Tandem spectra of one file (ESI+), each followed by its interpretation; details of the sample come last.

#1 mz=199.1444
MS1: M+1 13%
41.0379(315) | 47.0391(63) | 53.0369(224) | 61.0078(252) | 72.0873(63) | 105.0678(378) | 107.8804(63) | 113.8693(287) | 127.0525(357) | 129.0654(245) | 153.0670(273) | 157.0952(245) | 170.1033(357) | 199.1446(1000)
Ion formula C15H19+; adduct and structure open. A better scan would help confirm this. Retention time: 11.0 min. Collision energy 20.

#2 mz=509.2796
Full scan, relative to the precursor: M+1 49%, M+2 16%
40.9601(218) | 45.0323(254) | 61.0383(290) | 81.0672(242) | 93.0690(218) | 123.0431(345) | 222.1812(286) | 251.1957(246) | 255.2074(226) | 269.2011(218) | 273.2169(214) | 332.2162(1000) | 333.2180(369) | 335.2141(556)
Low-mass fragments fit 45.0323 C2H5O+. Ranked ion formulas (unconfirmed): C21H41N4O10+ (83% of fragment height). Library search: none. Retention time: 11.0 min. Collision energy 20.

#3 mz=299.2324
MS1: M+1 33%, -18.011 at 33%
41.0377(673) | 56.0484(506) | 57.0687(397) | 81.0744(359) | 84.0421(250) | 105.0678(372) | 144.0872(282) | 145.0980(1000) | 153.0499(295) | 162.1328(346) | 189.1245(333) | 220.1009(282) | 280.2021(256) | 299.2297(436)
Ion formula C21H31O+; adduct and structure open. A better scan would help confirm this. Much of the strong signal is not assigned to this ion. Retention time: 11.0 min. Collision energy 20.

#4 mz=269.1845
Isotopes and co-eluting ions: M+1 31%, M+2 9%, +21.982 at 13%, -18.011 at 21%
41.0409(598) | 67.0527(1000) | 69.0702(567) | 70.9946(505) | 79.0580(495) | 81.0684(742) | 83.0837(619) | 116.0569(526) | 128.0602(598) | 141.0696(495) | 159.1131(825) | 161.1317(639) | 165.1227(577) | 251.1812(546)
Low-mass fragments fit 83.0837 C6H11+, 69.0702 C5H9+. Ranked ion formulas (unconfirmed): C14H25N2O3+ (72% of fragment height). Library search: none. Retention time: 11.0 min. Collision energy 20.

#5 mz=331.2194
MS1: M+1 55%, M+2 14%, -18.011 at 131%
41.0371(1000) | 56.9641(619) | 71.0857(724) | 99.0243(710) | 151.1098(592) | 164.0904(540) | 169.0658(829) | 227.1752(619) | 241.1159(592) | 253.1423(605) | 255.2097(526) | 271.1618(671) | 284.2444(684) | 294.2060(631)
Low-mass fragments fit 71.0857 C5H11+, 41.0371 C3H5+. No confident formula. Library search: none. Retention time: 11.0 min. Collision energy 20.

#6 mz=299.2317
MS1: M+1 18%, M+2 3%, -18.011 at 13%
43.0170(843) [C2H3O+] | 43.0535(345) [C3H7+] | 53.0381(294) [C4H5+] | 55.0530(670) [C4H7+] | 79.0523(355) [C6H7+] | 81.0699(259) [C6H9+] | 105.0698(259) [C8H9+] | 129.0648(360) | 131.0481(279) [C9H7O+] | 133.0980(269) | 211.1443(487) | 215.1764(279) [C16H23+ (loss of C5H8O)] | 281.2218(665) [C21H29+ (loss of H2O)] | 299.2332(1000) [precursor]
Best ion formula, uncertain: C21H31O+. A better scan would help confirm this. Estimated probability 0.86. Retention time: 11.0 min. Collision energy 20.
Chance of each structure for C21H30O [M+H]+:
- C#CC1CCC2C3CC=C4CC(O)CCC4(C)C3CCC12C: 4%
- C=CC1=CCC2C3CCC4CC(=O)CCC4(C)C3CC(C)C12: 3%
- C=CC1=CCC2C3CCC4CC(=O)CCC4(C)C3CCC12C: 3%
- none of these: 90%

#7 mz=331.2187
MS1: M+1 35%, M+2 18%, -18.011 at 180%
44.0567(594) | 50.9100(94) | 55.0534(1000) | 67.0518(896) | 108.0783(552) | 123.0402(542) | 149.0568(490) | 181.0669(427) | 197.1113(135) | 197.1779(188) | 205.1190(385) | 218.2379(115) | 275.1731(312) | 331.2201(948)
Best ion formula, uncertain: C16H31N2O5+. This ion alone may not settle the call. Retention time: 11.0 min. Collision energy 20.

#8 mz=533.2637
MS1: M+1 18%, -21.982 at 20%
45.0320(217) [C2H5O+] | 123.1145(188) | 127.0750(295) [C7H11O2+] | 173.1297(156) | 217.0151(254) | 282.1042(217) | 296.1872(184) | 357.2342(1000) [C21H34NaO3+] | 357.2658(295) [C20H37O5+] | 358.2360(406) | 359.2102(262) | 491.2560(180) [C25H40NaO8+ (loss of C2H2O)] | 516.3522(160) | 533.2634(537) [precursor]
Best ion formula, uncertain: C27H42NaO9+. A better scan would help confirm this. Estimated probability 0.80. Retention time: 11.0 min. Collision energy 20.

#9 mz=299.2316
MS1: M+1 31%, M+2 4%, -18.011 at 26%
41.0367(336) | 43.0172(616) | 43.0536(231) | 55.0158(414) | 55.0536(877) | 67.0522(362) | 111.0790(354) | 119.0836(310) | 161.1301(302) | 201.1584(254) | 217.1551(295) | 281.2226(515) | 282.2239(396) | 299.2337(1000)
Neutral losses: H2O to 281.2226. Ranked ion formulas (unconfirmed): C16H31N2O3+ (82% of fragment height). The first would be C16H30N2O3 as [M+H]+. Assuming C16H31N2O3+: peaks explained: 281.2226 C16H29N2O2+, 201.1584 C10H21N2O2+, 161.1301 C12H17+, 119.0836 C9H11+, 111.0790 C7H11O+, 67.0522 C5H7+, 55.0536 C4H7+, 55.0158 C3H3O+, 43.0536 C3H7+, 43.0172 C2H3O+, 41.0367 C3H5+. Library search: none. Retention time: 11.0 min. Collision energy 20.

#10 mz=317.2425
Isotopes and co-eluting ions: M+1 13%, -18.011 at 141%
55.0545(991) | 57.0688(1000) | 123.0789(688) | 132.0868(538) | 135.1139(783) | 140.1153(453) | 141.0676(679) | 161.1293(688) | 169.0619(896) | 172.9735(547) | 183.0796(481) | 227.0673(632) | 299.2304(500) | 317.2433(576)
Ion formula C21H33O2+; adduct and structure open. A better scan would help confirm this. Much of the strong signal is not assigned to this ion. Retention time: 11.0 min. Collision energy 20.

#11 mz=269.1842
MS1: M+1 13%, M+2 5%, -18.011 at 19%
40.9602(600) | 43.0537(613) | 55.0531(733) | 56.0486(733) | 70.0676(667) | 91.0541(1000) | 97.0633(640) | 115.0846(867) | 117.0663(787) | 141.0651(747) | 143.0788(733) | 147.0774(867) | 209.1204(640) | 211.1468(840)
Ranked ion formulas (unconfirmed): C14H25N2O3+ (70% of fragment height). The first would be C14H24N2O3 as [M+H]+. Assuming C14H25N2O3+: assigned ions: 147.0774 C5H11N2O3+, 141.0651 C6H9N2O2+, 117.0663 C4H9N2O2+, 115.0846 C5H11N2O+, 97.0633 C6H9O+, 91.0541 C7H7+, 56.0486 C3H6N+, 55.0531 C4H7+, 43.0537 C3H7+. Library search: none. Retention time: 11.0 min. Collision energy 20.

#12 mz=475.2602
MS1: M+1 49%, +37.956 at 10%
43.0164(251) [C2H3O+] | 84.0878(195) | 121.0989(410) [C9H13+] | 160.0303(223) | 175.1458(211) [C13H19+] | 177.1260(215) [C12H17O+] | 205.0273(235) | 209.1096(199) | 215.1791(299) [C16H23+] | 237.1727(215) | 281.2182(231) | 299.2334(1000) [C21H31O+] | 300.2378(430) | 475.2587(255)
Best ion formula, uncertain: C27H39O7+. A better scan would help confirm this. Estimated probability 0.73. Retention time: 11.0 min. Collision energy 20.

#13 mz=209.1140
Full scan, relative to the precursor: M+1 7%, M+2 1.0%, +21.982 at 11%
41.0370(800) [C3H5+] | 43.0525(815) [C3H7+] | 45.0355(1000) | 67.0544(446) [C5H7+] | 69.0679(692) [C5H9+] | 71.0442(308) | 72.9036(138) | 93.9927(138) | 138.0926(138) | 139.0383(554) [C7H7O3+ (loss of C5H10)] | 139.0732(138) [C8H11O2+ (loss of C4H6O)] | 142.8350(138) | 156.9318(138) | 166.9819(431)
Best ion formula, uncertain: C12H17O3+. A better scan would help confirm this. Estimated probability 0.73. Retention time: 11.0 min. Collision energy 20.

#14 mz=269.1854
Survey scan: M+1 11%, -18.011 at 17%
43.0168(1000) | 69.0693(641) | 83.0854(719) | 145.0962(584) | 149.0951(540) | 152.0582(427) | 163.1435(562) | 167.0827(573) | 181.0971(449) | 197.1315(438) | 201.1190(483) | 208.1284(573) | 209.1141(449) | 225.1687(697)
Best ion formula, uncertain: C19H25O+. A better scan would help confirm this. Much of the strong signal is not assigned to this ion. Retention time: 11.0 min. Collision energy 20.

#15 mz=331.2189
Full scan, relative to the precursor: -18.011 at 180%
41.0380(704) [C3H5+] | 69.0679(500) [C5H9+] | 141.0674(644) [C11H9+] | 145.0996(390) [C11H13+] | 157.0517(449) | 229.0939(305) | 237.1587(169) [C13H21N2O2+ (loss of C3H10O3)] | 247.2013(415) [C12H27N2O3+ (loss of C4H4O2)] | 253.1969(271) | 255.2145(229) | 271.2032(322) [C14H27N2O3+ (loss of C2H4O2)] | 273.0731(551) | 313.0766(356) | 331.2217(1000) [precursor]
Best ion formula, uncertain: C16H31N2O5+. This ion alone may not settle the call. Estimated probability 0.58. Retention time: 11.0 min. Collision energy 20.

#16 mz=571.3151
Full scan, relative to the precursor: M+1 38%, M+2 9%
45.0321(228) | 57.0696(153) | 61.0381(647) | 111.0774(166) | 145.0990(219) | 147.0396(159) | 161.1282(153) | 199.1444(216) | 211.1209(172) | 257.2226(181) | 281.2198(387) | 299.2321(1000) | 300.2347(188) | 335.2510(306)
Low-mass fragments fit 57.0696 C4H9+, 45.0321 C2H5O+. No confident formula. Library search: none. Retention time: 11.0 min. Collision energy 20.

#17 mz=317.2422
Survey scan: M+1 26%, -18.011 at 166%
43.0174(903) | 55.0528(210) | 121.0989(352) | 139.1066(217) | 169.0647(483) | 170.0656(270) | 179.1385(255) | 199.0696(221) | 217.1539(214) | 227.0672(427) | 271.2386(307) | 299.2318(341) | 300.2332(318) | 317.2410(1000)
Neutral losses: H2O to 299.2318, CH2O2 to 271.2386. Low-mass fragments fit 55.0528 C4H7+, 43.0174 C2H3O+. No confident formula. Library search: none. Retention time: 11.0 min. Collision energy 20.

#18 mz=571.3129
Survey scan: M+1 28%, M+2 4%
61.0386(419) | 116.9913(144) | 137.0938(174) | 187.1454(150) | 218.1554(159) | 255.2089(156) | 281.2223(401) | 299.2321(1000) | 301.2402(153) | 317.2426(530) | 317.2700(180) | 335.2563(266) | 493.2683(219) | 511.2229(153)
Neutral losses: C6H6 to 493.2683. No confident formula. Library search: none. Retention time: 11.0 min. Collision energy 20.

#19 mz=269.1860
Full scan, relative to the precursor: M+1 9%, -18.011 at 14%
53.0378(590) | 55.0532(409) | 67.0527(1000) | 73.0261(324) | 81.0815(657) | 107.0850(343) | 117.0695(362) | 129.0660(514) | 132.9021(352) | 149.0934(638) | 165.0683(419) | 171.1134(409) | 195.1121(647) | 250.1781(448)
Best ion formula, uncertain: C19H25O+. A better scan would help confirm this. Much of the strong signal is not assigned to this ion. Retention time: 11.0 min. Collision energy 20.

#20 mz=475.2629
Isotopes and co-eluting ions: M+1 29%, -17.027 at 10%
43.0167(192) [C2H3O+] | 119.0818(143) | 135.1166(201) [C10H15+] | 177.1241(227) | 201.1593(292) | 203.1765(143) [C15H23+] | 204.1790(224) | 209.1119(131) | 281.2220(189) [C21H29+] | 299.2326(1000) [C21H31O+] | 300.2346(157) | 301.1508(128) | 317.2427(155) [C21H33O2+] | 475.2597(210)
Best ion formula, uncertain: C27H39O7+. A better scan would help confirm this. Estimated probability 0.76. Retention time: 11.0 min. Collision energy 20.

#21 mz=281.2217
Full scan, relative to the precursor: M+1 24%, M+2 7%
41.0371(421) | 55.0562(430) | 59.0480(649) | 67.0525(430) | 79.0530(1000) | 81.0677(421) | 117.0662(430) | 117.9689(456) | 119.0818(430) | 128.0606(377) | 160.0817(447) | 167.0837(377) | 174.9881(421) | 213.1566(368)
Low-mass fragments fit 59.0480 C3H7O+, 41.0371 C3H5+. No confident formula. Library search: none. Retention time: 11.0 min. Collision energy 20.

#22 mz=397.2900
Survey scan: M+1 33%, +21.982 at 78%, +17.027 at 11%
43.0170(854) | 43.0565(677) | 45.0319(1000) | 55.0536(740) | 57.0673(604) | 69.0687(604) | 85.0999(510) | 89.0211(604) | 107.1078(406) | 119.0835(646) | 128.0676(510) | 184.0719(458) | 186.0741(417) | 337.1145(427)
Low-mass fragments fit 89.0211 C3H5O3+, 85.0999 C6H13+, 69.0687 C5H9+, 55.0536 C4H7+, 45.0319 C2H5O+, 43.0170 C2H3O+. No confident formula. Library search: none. Retention time: 11.0 min. Collision energy 20.

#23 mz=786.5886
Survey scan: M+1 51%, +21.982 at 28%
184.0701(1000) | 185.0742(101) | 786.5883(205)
Best ion formula, uncertain: C44H85NO8P+. A better scan would help confirm this. Estimated probability 0.89. Retention time: 11.0 min. Collision energy 20.

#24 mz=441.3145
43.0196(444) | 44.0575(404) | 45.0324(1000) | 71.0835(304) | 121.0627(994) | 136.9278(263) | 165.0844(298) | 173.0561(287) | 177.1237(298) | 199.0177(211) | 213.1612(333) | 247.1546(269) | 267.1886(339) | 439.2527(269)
Low-mass fragments fit 71.0835 C5H11+, 45.0324 C2H5O+. No confident formula. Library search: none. The spectrum may be mixed. Retention time: 11.0 min. Collision energy 20.

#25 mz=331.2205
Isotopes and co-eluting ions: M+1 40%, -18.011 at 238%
41.0387(855) [C3H5+] | 43.0167(554) [C2H3O+] | 57.0702(1000) [C4H9+] | 65.8956(108) | 70.0638(434) [C4H8N+] | 141.9761(578) | 146.0788(422) [C6H12NO3+] | 172.0730(603) [C11H10NO+] | 174.9676(217) | 190.0831(578) | 225.1590(494) [C12H21N2O2+] | 294.2273(398) | 295.7150(241) | 331.2200(434) [precursor]
Best ion formula, uncertain: C16H31N2O5+. This ion alone may not settle the call. Estimated probability 0.82. Retention time: 11.0 min. Collision energy 20.

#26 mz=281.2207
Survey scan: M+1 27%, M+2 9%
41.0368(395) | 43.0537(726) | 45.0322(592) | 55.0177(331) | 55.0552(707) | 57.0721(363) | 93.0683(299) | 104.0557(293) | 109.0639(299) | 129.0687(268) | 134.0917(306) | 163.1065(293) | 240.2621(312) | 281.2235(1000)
Low-mass fragments fit 55.0552 C4H7+, 55.0177 C3H3O+, 45.0322 C2H5O+, 43.0537 C3H7+, 41.0368 C3H5+. Ranked ion formulas (unconfirmed): C16H29N2O2+ (64% of fragment height). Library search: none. Retention time: 11.0 min. Collision energy 20.

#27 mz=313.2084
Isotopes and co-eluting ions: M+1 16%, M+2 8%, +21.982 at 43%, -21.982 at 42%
41.0378(1000) [C3H5+] | 43.0174(490) [C2H3O+] | 57.0685(940) [C4H9+] | 77.0359(590) | 81.0672(510) | 86.1066(580) | 90.0632(550) | 93.0685(490) [C7H9+] | 130.0491(670) [C5H8NO3+] | 130.0622(570) | 147.0754(880) [C5H11N2O3+] | 161.0558(560) [C5H9N2O4+] | 267.2018(460) | 293.1010(450)
Ion C16H29N2O4+, likely [M+H]+ of C16H28N2O4; structure open. Likely class: Carboxylic acids and derivatives. A better scan would help confirm this. Estimated probability 0.72. Retention time: 11.0 min. Collision energy 20.

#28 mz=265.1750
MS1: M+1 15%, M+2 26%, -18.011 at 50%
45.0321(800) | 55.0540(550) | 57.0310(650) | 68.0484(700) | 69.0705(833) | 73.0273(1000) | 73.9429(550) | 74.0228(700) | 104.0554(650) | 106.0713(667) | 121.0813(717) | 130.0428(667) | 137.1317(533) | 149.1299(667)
Best ion formula, uncertain: C16H25O3+. A better scan would help confirm this. Much of the strong signal is not assigned to this ion. Retention time: 11.0 min. Collision energy 20.

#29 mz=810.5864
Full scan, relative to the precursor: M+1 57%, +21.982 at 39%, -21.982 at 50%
124.9968(55) | 184.0700(1000) | 185.0761(85) | 252.2728(60) | 265.2707(53) | 327.1551(53) | 332.1977(53) | 524.3670(68) [C26H55NO7P+] | 606.5544(55) | 625.4929(66) [C37H70O5P+] | 750.5014(69) | 750.5676(59) [C44H81NO6P+ (loss of C2H4O2)] | 806.5604(64) | 810.5859(201)
Best ion formula, uncertain: C46H85NO8P+. Estimated probability 0.58. Retention time: 11.0 min. Collision energy 20.

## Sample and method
Organism: Homo sapiens
Mass spectrometer: Bruker TIMS tof MS
Study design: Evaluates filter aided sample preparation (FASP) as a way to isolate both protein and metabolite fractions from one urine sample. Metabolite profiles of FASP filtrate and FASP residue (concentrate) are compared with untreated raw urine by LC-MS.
Preparation in this study: Urine centrifuged, passed through 10 kDa FASP membrane (filtrate and residue collected) or left untreated, water-diluted; reversed-phase C18 LC, Bruker timsTOF/QTOF, positive mode, auto-MS/MS.
Material: urine
Extract: untreated raw urine
Sample metadata: sample source: Urine; factor: Metabolite peak Area
Title: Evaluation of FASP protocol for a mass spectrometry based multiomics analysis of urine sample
